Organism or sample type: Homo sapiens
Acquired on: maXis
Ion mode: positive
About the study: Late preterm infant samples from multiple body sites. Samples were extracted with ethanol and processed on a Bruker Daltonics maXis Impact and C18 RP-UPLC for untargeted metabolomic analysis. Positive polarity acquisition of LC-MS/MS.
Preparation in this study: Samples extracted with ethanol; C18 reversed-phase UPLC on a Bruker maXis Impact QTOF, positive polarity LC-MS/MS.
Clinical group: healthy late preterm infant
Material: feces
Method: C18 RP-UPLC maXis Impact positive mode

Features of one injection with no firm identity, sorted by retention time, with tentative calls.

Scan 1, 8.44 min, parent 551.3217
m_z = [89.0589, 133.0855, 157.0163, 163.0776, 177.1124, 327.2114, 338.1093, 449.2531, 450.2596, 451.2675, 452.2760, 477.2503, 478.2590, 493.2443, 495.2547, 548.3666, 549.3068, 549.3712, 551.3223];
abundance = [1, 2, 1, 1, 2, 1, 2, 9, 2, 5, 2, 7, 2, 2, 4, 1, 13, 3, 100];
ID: C28H48NaO9+; most likely C28H48O9 as [M+Na]+. No structure assigned. This ion alone may not settle the call. Confidence 0.70.
Peaks:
  m/z 551.3223 precursor
  m/z 495.2547 C24H40NaO9+ (C4H8 lost)
  m/z 493.2443 C24H38NaO9+ (C4H10 lost)
  m/z 477.2503 C24H38NaO8+ (C4H10O lost)
  m/z 177.1124 C8H17O4+
  m/z 133.0855 C6H13O3+
  m/z 89.0589 C4H9O2+

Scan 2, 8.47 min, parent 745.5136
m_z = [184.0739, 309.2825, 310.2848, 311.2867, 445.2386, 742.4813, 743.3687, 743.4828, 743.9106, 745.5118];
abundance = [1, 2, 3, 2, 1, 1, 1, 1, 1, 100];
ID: C38H74NaO12+; most likely C38H74O12 as [M+Na]+. No structure assigned. This ion alone may not settle the call. Confidence 0.85.
Peaks:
  m/z 745.5118 precursor
  m/z 445.2386 C20H38NaO9+
  m/z 309.2825 C20H37O2+

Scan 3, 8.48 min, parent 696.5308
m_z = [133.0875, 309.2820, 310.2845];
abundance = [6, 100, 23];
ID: Tentatively CCCCCCCCC=CCCCCCCCC(=O)OCCOCCOCCOCCOCCOCCOCCOCCOCCO or a related isomer (C36H70O11, [M+NH4]+). Confidence 0.56.
Ranked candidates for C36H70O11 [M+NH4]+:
  CCCCCCCCC=CCCCCCCCC(=O)OCCOCCOCCOCCOCCOCCOCCOCCOCCO (56%)
  not listed (44%)
Peaks:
  m/z 309.2820 C20H37O2+
  m/z 133.0875 C6H13O3+

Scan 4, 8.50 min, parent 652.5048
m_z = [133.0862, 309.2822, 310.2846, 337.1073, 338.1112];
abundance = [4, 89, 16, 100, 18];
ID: Ion formula C34H70NO10+; adduct and structure open.

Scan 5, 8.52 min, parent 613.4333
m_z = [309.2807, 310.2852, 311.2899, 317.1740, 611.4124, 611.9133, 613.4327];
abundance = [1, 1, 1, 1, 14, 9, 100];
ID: Ion formula probably C32H62NaO9+. This ion alone may not settle the call.

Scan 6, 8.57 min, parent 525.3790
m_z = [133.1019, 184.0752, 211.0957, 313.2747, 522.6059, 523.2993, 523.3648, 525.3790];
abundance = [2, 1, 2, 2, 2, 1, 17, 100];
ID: C28H54NaO7+; most likely C28H54O7 as [M+Na]+. No structure assigned.

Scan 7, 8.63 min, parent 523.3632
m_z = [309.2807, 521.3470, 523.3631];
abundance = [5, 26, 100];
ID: Ion formula probably C28H52NaO7+. This scan alone may not settle the call.

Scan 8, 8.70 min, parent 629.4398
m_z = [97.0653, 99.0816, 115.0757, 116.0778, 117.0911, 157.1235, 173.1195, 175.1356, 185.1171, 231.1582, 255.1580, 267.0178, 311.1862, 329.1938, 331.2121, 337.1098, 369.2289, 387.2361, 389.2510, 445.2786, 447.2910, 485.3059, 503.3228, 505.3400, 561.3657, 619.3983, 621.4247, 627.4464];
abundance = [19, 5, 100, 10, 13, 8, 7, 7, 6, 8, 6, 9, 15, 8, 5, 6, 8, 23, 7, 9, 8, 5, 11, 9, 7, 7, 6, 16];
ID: C36H62NaO7+; most likely C36H62O7 as [M+Na]+. No structure assigned. This scan alone may not settle the call. Confidence 0.71.
Peaks:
  m/z 231.1582 C12H23O4+
  m/z 157.1235 C9H17O2+
  m/z 117.0911 C6H13O2+
  m/z 115.0757 C6H11O2+
  m/z 99.0816 C6H11O+
  m/z 97.0653 C6H9O+

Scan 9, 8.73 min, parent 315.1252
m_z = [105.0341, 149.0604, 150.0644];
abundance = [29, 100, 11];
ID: Likely Diethylene glycol dibenzoate, O=C(OCCOCCOC(=O)c1ccccc1)c1ccccc1 or a close isomer (C18H18O5, [M+H]+). Confidence 0.89.
Ranked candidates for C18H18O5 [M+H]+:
  Diethylene glycol dibenzoate, O=C(OCCOCCOC(=O)c1ccccc1)c1ccccc1 (42%)
  not listed (58%)
Peaks:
  m/z 149.0604 C9H9O2+
  m/z 105.0341 C7H5O+

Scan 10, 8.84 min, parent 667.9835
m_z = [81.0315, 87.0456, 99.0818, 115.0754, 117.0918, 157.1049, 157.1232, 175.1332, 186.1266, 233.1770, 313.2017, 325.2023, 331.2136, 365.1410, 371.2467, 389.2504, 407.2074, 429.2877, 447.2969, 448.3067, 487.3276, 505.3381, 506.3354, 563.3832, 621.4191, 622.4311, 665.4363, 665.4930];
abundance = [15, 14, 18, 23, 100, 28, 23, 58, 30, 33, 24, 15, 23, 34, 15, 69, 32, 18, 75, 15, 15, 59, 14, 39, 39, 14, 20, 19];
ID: Low-mass fragments fit 99.0818 C6H11O+, 87.0456 C4H7O2+.

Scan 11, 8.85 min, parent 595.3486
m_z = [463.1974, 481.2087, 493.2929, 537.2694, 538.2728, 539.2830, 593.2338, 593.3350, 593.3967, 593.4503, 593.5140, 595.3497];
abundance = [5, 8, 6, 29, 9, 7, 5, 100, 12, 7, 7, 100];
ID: Tentative formulas, best first: C30H52NaO10+ (71% of fragment height).

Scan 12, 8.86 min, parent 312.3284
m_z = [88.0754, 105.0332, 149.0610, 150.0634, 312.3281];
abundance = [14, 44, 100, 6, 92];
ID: Ion formula C20H42NO+; adduct and structure open. This scan alone may not settle the call.

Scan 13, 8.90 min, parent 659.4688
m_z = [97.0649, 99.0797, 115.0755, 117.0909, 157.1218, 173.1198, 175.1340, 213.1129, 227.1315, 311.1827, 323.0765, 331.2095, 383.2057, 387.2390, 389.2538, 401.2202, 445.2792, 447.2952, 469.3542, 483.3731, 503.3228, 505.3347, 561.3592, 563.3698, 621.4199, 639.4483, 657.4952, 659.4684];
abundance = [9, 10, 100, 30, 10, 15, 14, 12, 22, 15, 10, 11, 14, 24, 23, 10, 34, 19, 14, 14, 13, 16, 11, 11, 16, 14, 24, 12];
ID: Ion formula probably C34H68NaO10+. This ion alone may not settle the call. Confidence 0.54.
Peaks:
  m/z 659.4684 precursor
  m/z 561.3592 C27H54NaO10+ (C7H14 lost)
  m/z 503.3228 C24H48NaO9+
  m/z 469.3542 C25H50NaO6+
  m/z 445.2792 C21H42NaO8+
  m/z 387.2390 C18H36NaO7+
  m/z 213.1129 C11H17O4+
  m/z 175.1340 C9H19O3+
  m/z 157.1218 C9H17O2+
  m/z 117.0909 C6H13O2+
  m/z 115.0755 C6H11O2+
  m/z 99.0797 C6H11O+
  m/z 97.0649 C6H9O+

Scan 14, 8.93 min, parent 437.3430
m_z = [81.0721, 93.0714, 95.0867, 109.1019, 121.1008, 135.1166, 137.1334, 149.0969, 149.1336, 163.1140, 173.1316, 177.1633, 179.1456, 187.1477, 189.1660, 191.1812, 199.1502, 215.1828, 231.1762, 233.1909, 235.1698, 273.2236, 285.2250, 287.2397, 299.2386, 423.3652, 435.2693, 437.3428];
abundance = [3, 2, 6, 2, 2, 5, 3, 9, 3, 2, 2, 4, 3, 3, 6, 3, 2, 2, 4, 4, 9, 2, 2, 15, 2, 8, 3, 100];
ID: Ion formula probably C30H45O2+. Confidence 0.87.
Peaks:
  m/z 437.3428 precursor
  m/z 299.2386 C21H31O+
  m/z 287.2397 C20H31O+
  m/z 273.2236 C19H29O+
  m/z 235.1698 C15H23O2+
  m/z 233.1909 C16H25O+
  m/z 231.1762 C16H23O+
  m/z 199.1502 C15H19+
  m/z 191.1812 C14H23+
  m/z 189.1660 C14H21+
  m/z 187.1477 C14H19+
  m/z 177.1633 C13H21+
  m/z 173.1316 C13H17+
  m/z 149.1336 C11H17+
  m/z 149.0969 C10H13O+
  m/z 137.1334 C10H17+
  m/z 135.1166 C10H15+
  m/z 121.1008 C9H13+
  m/z 109.1019 C8H13+
  m/z 95.0867 C7H11+
  m/z 93.0714 C7H9+

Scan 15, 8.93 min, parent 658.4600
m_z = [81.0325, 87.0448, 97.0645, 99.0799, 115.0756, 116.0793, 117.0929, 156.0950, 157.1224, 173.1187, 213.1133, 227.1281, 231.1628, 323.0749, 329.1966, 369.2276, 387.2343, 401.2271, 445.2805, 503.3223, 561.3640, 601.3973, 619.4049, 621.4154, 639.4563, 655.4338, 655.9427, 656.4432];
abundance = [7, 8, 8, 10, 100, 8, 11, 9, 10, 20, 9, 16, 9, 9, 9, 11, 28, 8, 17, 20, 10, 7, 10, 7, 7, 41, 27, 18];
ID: Low-mass fragments fit 87.0448 C4H7O2+.

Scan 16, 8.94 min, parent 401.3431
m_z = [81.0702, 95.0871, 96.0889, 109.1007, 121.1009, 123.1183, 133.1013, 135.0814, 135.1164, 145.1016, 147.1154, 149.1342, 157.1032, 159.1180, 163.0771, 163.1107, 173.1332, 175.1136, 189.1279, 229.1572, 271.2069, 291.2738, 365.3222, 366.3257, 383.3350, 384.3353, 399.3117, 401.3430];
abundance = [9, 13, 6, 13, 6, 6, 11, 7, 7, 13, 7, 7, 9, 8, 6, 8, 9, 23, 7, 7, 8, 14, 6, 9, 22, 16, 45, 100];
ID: C27H45O2+; most likely C27H44O2 as [M+H]+. No structure assigned. Class: Steroids and steroid derivatives. This scan alone may not settle the call. Confidence 0.79.
Ranked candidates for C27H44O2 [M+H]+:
  7-Oxocholesterol, CC(C)CCCC(C)C1CCC2C3C(=O)C=C4CC(O)CCC4(C)C3CCC12C (43%)
  5.alpha.Cholest-7-ene-3.beta.ol-6-one, CC(C)CCCC(C)C1CCC2C3=CC(=O)C4CC(O)CCC4(C)C3CCC21C (14%)
  alfacalcidol, C=C1C(=CC=C2CCCC3(C)C2CCC3C(C)CCCC(C)C)CC(O)CC1O (8%)
  CCCCCCCCC1CCC2C3C(=O)C=C4CC(O)CCC4(C)C3CCC12C (5%)
  CC(C)CCCC(C)C1CCC2C3CC(=O)C4C(=O)CCCC4(C)C3CCC12C (5%)
  not listed (25%)
Peaks:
  m/z 401.3430 precursor
  m/z 383.3350 C27H43O+ (H2O lost)
  m/z 365.3222 C27H41+ (2 H2O lost)
  m/z 271.2069 C19H27O+
  m/z 229.1572 C16H21O+
  m/z 189.1279 C13H17O+
  m/z 175.1136 C12H15O+
  m/z 173.1332 C13H17+
  m/z 163.1107 C11H15O+
  m/z 163.0771 C10H11O2+
  m/z 159.1180 C12H15+
  m/z 149.1342 C11H17+
  m/z 145.1016 C11H13+
  m/z 135.1164 C10H15+
  m/z 135.0814 C9H11O+
  m/z 133.1013 C10H13+
  m/z 123.1183 C9H15+
  m/z 121.1009 C9H13+
  m/z 109.1007 C8H13+
  m/z 95.0871 C7H11+
  m/z 81.0702 C6H9+

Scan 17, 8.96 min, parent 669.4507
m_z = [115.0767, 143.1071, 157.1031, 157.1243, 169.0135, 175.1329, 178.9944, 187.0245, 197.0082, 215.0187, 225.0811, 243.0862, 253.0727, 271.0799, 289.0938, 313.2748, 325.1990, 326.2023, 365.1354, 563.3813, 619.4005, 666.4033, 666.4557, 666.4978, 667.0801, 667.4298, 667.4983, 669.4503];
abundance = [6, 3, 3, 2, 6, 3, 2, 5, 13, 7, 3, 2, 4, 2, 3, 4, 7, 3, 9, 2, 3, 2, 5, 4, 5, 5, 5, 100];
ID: Ion formula probably C35H67NaO8P+. This ion alone may not settle the call.

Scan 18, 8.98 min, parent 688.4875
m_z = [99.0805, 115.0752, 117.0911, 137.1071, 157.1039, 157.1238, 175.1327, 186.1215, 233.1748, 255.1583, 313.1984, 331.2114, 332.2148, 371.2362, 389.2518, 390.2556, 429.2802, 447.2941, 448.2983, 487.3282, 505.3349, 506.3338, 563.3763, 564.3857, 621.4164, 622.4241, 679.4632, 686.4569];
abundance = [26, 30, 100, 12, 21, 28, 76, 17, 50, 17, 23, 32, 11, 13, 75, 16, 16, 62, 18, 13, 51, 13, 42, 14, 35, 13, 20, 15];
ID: Low-mass fragments fit 157.1238 C9H17O2+.

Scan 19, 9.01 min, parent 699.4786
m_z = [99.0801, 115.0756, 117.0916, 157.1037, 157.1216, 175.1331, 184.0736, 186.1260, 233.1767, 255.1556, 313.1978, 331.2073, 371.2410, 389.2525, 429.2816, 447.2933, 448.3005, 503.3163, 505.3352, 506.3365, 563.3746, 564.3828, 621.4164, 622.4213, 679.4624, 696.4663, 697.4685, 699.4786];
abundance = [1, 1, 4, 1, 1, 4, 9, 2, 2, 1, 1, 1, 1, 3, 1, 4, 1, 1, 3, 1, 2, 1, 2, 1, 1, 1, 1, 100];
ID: A weak lead: PC 30:4, C38H68NO8P, [M+H]+. What was isolated is the M+1 isotope of that ion. Confidence 0.54.
